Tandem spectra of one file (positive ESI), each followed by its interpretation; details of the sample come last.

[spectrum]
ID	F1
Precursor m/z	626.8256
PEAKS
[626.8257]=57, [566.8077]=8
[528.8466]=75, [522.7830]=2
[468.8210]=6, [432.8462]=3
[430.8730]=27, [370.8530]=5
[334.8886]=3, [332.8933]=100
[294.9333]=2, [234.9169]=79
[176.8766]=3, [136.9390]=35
Reads as inorganic or metal-containing ion. (p = 0.80). It comes off at 0.5 min.

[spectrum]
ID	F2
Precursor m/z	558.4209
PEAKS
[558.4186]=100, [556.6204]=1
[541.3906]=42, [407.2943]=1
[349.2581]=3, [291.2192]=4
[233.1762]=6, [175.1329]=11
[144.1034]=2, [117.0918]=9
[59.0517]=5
Ion formula probably C27H60NO10+. The call may need more than this one scan. It comes off at 0.6 min.

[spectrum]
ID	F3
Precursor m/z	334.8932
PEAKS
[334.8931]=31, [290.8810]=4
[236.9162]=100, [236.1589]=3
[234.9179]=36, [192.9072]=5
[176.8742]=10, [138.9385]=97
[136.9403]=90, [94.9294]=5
Reads as inorganic or metal-containing ion. (p = 0.80). It comes off at 0.5 min.

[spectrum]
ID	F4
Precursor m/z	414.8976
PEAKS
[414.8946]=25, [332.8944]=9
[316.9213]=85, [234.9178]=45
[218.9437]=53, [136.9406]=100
Reads as inorganic or metal-containing ion. (p = 0.80). It comes off at 0.5 min.

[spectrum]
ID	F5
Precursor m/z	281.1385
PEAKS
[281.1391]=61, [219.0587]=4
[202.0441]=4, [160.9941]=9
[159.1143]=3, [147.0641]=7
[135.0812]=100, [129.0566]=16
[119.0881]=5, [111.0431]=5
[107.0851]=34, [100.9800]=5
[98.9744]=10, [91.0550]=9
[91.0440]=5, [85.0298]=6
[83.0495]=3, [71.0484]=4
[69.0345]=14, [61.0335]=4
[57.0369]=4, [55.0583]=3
Ion formula probably C15H21O5+. This scan alone may not settle the call. (p = 0.78). It comes off at 0.7 min.
Annotated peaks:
69.0345: C4H5O+
85.0298: C4H5O2+
91.0550: C7H7+
107.0851: C8H11+
111.0431: C6H7O2+
135.0812: C9H11O+
281.1391: C15H21O5+ (precursor)

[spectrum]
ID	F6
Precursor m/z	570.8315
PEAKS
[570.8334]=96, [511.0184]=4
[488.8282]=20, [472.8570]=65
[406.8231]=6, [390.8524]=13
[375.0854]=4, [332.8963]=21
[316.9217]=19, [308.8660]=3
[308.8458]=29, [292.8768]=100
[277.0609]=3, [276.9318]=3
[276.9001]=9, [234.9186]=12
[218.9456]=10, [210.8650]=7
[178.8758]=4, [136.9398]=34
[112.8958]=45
Reads as inorganic or metal-containing ion. (p = 0.80). It comes off at 0.5 min.

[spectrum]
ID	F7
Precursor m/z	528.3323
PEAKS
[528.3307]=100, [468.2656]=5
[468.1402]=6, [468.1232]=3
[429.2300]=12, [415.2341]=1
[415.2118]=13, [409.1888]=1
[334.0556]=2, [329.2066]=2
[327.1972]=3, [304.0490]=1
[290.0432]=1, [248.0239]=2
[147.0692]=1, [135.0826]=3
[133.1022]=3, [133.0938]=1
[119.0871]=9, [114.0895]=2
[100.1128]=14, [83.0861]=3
By mass alone: 133.1022 C10H13+, 119.0871 C9H11+, 100.1128 C6H14N+, 83.0861 C6H11+. No confident formula. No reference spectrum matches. It comes off at 0.9 min.

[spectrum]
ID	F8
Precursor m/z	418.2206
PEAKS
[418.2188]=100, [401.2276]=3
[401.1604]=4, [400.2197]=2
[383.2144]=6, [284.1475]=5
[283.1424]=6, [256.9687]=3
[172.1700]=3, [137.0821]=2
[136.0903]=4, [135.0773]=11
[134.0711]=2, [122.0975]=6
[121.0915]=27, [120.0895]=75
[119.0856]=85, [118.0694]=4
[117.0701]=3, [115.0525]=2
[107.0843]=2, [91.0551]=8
By mass alone: 119.0856 C9H11+, 91.0551 C7H7+. No confident formula. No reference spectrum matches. It comes off at 0.7 min.

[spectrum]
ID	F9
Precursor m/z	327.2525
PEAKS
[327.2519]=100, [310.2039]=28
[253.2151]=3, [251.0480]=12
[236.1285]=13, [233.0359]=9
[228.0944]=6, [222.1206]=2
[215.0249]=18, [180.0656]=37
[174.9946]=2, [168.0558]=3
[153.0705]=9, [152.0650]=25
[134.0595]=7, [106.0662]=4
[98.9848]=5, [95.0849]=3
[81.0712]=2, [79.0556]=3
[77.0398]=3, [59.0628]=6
Ion formula probably C19H35O4+. The call may need more than this one scan. It comes off at 1.0 min.

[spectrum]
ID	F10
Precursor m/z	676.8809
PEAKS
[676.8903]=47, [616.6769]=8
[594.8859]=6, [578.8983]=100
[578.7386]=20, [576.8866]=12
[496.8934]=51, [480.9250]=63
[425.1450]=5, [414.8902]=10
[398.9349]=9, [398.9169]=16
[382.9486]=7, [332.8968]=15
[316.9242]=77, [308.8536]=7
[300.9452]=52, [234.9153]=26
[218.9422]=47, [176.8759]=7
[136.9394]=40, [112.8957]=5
Reads as inorganic or metal-containing ion. (p = 0.80). It comes off at 0.5 min.

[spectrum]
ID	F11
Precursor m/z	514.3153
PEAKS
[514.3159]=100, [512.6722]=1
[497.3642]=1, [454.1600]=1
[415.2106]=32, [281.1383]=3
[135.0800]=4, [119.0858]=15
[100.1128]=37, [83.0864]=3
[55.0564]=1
By mass alone: 119.0858 C9H11+, 100.1128 C6H14N+, 83.0864 C6H11+. Tentative formulas, best first: C30H44NO6+, score 0.47. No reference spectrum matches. It comes off at 0.9 min.

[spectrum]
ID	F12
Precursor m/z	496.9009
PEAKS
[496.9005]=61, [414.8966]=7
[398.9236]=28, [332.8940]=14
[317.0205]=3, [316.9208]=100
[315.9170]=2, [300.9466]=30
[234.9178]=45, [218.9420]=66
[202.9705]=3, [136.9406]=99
Reads as inorganic or metal-containing ion. (p = 0.80). It comes off at 0.5 min.

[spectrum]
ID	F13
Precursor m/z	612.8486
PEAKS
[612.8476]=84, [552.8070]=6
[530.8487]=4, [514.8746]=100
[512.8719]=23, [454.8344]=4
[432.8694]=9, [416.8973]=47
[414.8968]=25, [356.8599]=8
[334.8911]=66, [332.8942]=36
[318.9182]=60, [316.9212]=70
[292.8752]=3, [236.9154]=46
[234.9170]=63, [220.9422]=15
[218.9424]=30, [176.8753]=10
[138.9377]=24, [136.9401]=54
Reads as inorganic or metal-containing ion. (p = 0.80). It comes off at 0.4 min.

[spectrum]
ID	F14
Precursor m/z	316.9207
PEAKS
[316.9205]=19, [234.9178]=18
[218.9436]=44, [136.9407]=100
Likely salt cluster ion: C4H9O8PNaK2+. (p = 0.97). It comes off at 0.5 min.

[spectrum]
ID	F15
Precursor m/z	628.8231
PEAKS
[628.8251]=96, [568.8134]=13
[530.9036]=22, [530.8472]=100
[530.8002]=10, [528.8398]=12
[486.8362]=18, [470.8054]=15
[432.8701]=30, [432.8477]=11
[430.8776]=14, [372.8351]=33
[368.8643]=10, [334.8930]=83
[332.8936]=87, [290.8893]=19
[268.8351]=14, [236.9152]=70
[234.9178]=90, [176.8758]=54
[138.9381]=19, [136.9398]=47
Reads as inorganic or metal-containing ion. (p = 0.80). It comes off at 0.5 min.

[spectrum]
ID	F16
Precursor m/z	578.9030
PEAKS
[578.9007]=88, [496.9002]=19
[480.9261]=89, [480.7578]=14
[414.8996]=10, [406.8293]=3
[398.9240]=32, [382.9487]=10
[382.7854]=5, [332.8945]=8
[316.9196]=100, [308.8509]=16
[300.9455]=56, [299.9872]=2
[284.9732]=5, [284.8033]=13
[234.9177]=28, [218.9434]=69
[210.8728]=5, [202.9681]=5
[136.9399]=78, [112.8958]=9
Reads as inorganic or metal-containing ion. (p = 0.80). It comes off at 0.4 min.

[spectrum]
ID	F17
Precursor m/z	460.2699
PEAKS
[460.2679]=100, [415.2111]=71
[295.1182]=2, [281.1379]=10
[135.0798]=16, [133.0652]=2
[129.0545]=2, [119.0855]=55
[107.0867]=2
Ion formula probably C26H38NO6+. (p = 0.59). It comes off at 0.6 min.
Annotated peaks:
119.0855: C9H11+
135.0798: C9H11O+
281.1379: C15H21O5+
415.2111: C24H31O6+ loss of C2H7N
460.2679: C26H38NO6+ (precursor)

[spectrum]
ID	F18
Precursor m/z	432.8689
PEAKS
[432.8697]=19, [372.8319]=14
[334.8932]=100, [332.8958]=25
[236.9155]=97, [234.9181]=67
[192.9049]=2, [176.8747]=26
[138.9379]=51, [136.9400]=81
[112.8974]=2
Reads as inorganic or metal-containing ion. (p = 0.80). It comes off at 0.5 min.

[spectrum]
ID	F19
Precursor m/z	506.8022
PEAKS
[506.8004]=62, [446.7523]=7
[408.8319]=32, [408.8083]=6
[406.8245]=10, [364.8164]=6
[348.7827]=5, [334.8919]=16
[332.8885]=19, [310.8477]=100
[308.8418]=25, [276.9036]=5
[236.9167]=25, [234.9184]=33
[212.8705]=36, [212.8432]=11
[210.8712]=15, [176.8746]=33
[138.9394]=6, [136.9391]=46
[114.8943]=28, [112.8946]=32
Reads as inorganic or metal-containing ion. (p = 0.80). It comes off at 0.5 min.

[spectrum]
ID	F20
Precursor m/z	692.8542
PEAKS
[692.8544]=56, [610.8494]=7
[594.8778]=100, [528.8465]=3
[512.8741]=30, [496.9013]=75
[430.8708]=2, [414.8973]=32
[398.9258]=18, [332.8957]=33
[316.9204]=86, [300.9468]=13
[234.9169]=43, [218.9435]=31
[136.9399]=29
Reads as inorganic or metal-containing ion. (p = 0.80). It comes off at 0.4 min.

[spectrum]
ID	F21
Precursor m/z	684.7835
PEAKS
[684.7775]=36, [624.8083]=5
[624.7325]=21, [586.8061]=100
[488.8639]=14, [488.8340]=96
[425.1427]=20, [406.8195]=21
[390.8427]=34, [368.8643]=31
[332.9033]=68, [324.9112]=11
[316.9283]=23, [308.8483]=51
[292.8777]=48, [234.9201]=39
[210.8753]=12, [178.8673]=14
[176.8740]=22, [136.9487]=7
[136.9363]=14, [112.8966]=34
Reads as inorganic or metal-containing ion. This scan alone may not settle the call. (p = 0.76). It comes off at 0.5 min.

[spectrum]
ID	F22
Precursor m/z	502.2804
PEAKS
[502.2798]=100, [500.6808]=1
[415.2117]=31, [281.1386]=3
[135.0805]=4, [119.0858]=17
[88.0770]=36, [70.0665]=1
By mass alone: 119.0858 C9H11+, 88.0770 C4H10NO+. Tentative formulas, best first: C28H40NO7+, score 0.34. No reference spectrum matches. It comes off at 0.8 min.

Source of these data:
Organism or sample type: Mus musculus
This injection: genotype: db/+ heterozygote; time: 36 weeks of age; method: QTOF positive mode; material: sciatic nerve; treatment: control diet; strain: BL6 (C57BL/6J)
Study: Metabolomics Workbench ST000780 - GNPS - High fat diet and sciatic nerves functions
